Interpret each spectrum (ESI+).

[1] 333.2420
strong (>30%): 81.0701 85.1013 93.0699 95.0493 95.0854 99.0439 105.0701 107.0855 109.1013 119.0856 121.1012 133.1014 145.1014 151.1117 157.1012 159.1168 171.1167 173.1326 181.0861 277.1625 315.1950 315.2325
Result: By mass alone: 173.1326 C13H17+, 171.1167 C13H15+, 151.1117 C10H15O+, 119.0856 C9H11+, 109.1013 C8H13+, 107.0855 C8H11+, 105.0701 C8H9+, 99.0439 C5H7O2+, 95.0854 C7H11+, 95.0493 C6H7O+, 93.0699 C7H9+, 85.1013 C6H13+, 81.0701 C6H9+. It comes off at 606 s.

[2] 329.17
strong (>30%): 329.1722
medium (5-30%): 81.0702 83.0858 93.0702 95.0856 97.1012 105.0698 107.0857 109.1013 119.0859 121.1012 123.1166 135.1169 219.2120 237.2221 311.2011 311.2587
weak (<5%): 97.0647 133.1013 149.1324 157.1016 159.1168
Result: By mass alone: 149.1324 C11H17+, 135.1169 C10H15+, 123.1166 C9H15+, 119.0859 C9H11+, 109.1013 C8H13+, 107.0857 C8H11+, 105.0698 C8H9+, 97.1012 C7H13+, 97.0647 C6H9O+, 95.0856 C7H11+, 93.0702 C7H9+, 83.0858 C6H11+, 81.0702 C6H9+. It comes off at 607 s.

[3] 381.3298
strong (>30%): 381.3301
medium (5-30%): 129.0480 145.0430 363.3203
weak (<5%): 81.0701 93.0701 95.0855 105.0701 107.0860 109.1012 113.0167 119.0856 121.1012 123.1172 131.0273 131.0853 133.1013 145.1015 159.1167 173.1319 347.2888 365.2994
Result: By mass alone: 131.0853 C10H11+, 119.0856 C9H11+, 109.1012 C8H13+, 107.0860 C8H11+, 105.0701 C8H9+, 95.0855 C7H11+, 93.0701 C7H9+, 81.0701 C6H9+. It comes off at 607 s.

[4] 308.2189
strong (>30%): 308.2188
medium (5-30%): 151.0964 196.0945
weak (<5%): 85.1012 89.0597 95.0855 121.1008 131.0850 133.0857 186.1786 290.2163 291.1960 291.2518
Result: By mass alone: 89.0597 C4H9O2+, 85.1012 C6H13+. It comes off at 609 s.

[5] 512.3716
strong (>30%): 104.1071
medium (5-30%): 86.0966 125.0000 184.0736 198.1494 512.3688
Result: By mass alone: 104.1071 C5H14NO+, 86.0966 C5H12N+. It comes off at 611 s.

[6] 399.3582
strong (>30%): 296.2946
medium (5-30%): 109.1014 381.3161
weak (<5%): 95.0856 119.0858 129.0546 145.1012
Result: By mass alone: 109.1014 C8H13+. It comes off at 613 s.

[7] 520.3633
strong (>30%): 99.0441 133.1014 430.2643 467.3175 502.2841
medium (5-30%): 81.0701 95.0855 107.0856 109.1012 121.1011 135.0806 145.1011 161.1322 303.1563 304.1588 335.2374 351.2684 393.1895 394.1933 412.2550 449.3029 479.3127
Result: By mass alone: 161.1322 C12H17+, 135.0806 C9H11O+, 109.1012 C8H13+, 107.0856 C8H11+, 99.0441 C5H7O2+, 95.0855 C7H11+, 81.0701 C6H9+. It comes off at 616 s.

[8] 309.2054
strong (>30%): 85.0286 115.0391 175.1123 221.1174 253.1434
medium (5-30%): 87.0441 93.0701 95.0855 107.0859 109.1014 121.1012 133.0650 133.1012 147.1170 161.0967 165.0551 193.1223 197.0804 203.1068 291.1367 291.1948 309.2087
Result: By mass alone: 147.1170 C11H15+, 115.0391 C5H7O3+, 109.1014 C8H13+, 107.0859 C8H11+, 95.0855 C7H11+, 93.0701 C7H9+, 87.0441 C4H7O2+, 85.0286 C4H5O2+. It comes off at 618 s.

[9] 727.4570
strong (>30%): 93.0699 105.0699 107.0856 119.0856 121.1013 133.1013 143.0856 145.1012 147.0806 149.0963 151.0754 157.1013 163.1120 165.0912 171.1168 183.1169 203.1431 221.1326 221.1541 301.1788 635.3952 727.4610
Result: By mass alone: 171.1168 C13H15+, 163.1120 C11H15O+, 149.0963 C10H13O+, 143.0856 C11H11+, 119.0856 C9H11+, 107.0856 C8H11+, 105.0699 C8H9+, 93.0699 C7H9+. It comes off at 619 s.

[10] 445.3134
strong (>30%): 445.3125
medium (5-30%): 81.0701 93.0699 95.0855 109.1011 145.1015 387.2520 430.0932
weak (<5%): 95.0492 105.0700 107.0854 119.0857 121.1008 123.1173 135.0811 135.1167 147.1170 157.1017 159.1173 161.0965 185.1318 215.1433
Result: By mass alone: 147.1170 C11H15+, 135.1167 C10H15+, 135.0811 C9H11O+, 123.1173 C9H15+, 119.0857 C9H11+, 109.1011 C8H13+, 107.0854 C8H11+, 105.0700 C8H9+, 95.0855 C7H11+, 95.0492 C6H7O+, 93.0699 C7H9+, 81.0701 C6H9+. It comes off at 620 s.

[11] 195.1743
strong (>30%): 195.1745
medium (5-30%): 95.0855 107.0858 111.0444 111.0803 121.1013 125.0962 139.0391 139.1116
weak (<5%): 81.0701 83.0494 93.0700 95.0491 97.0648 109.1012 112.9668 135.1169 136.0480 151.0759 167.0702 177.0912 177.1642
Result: By mass alone: 139.1116 C9H15O+, 135.1169 C10H15+, 125.0962 C8H13O+, 111.0803 C7H11O+, 109.1012 C8H13+, 107.0858 C8H11+, 97.0648 C6H9O+, 95.0855 C7H11+, 95.0491 C6H7O+, 93.0700 C7H9+, 83.0494 C5H7O+, 81.0701 C6H9+. It comes off at 621 s.

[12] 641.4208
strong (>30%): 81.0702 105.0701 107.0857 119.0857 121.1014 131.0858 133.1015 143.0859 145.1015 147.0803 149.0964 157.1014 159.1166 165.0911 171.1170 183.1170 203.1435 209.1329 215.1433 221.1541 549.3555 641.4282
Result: By mass alone: 171.1170 C13H15+, 149.0964 C10H13O+, 143.0859 C11H11+, 131.0858 C10H11+, 119.0857 C9H11+, 107.0857 C8H11+, 105.0701 C8H9+, 81.0702 C6H9+. It comes off at 621 s.

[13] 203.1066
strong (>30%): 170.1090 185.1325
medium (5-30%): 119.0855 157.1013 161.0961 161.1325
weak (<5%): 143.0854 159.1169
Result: By mass alone: 119.0855 C9H11+. It comes off at 622 s.

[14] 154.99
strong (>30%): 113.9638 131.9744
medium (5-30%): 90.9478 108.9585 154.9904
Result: Likely iron adduct ion: FeC4H7N2O+. It comes off at 625 s.

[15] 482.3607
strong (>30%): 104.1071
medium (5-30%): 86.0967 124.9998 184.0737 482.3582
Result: By mass alone: 104.1071 C5H14NO+, 86.0967 C5H12N+. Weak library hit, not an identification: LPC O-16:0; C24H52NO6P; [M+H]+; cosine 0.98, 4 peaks. It comes off at 625 s.

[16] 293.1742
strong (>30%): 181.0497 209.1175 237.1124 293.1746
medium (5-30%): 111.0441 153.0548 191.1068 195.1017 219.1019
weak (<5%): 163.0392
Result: By mass alone: 153.0548 C8H9O3+, 111.0441 C6H7O2+. It comes off at 627 s.

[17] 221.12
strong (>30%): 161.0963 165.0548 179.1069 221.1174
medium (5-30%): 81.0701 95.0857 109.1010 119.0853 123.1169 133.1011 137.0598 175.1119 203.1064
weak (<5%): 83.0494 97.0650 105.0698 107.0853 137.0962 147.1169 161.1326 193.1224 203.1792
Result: Not annotated. It comes off at 628 s.

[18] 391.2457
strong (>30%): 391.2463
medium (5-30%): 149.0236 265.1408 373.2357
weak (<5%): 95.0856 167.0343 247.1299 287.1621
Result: No annotation. It comes off at 628 s.

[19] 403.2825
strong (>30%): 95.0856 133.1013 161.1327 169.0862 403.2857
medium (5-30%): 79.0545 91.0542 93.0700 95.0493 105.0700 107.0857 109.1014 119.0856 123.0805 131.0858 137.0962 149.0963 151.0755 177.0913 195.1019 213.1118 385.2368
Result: By mass alone: 169.0862 C9H13O3+, 161.1327 C12H17+, 149.0963 C10H13O+, 137.0962 C9H13O+, 131.0858 C10H11+, 123.0805 C8H11O+, 119.0856 C9H11+, 109.1014 C8H13+, 107.0857 C8H11+, 105.0700 C8H9+, 95.0856 C7H11+, 95.0493 C6H7O+, 93.0700 C7H9+, 91.0542 C7H7+, 79.0545 C6H7+. It comes off at 628 s.

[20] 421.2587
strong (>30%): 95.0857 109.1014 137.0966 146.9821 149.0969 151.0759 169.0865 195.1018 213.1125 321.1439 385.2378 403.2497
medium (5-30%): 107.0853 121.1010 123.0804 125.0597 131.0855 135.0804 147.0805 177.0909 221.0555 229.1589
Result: By mass alone: 169.0865 C9H13O3+, 151.0759 C9H11O2+, 137.0966 C9H13O+, 135.0804 C9H11O+, 131.0855 C10H11+, 125.0597 C7H9O2+, 123.0804 C8H11O+, 109.1014 C8H13+, 107.0853 C8H11+, 95.0857 C7H11+. It comes off at 630 s.

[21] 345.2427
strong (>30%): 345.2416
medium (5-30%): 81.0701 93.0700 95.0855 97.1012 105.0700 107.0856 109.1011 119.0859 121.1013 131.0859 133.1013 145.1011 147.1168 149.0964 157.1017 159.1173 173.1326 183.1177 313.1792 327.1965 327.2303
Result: By mass alone: 173.1326 C13H17+, 149.0964 C10H13O+, 147.1168 C11H15+, 131.0859 C10H11+, 119.0859 C9H11+, 109.1011 C8H13+, 107.0856 C8H11+, 105.0700 C8H9+, 97.1012 C7H13+, 95.0855 C7H11+, 93.0700 C7H9+, 81.0701 C6H9+. It comes off at 633 s.

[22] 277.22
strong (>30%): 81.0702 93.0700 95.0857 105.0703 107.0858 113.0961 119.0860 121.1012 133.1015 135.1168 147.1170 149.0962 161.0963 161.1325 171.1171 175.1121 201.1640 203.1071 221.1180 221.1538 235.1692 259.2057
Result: No confident match or formula. It comes off at 634 s.

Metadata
Source given for the study: environmental samples
Mass spectrometer: Q Exactive
Material: seawater dissolved organic matter
Method: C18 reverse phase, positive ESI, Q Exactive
Latitude and longitude as deposited: 34.85 N, 121.49 W
Extract: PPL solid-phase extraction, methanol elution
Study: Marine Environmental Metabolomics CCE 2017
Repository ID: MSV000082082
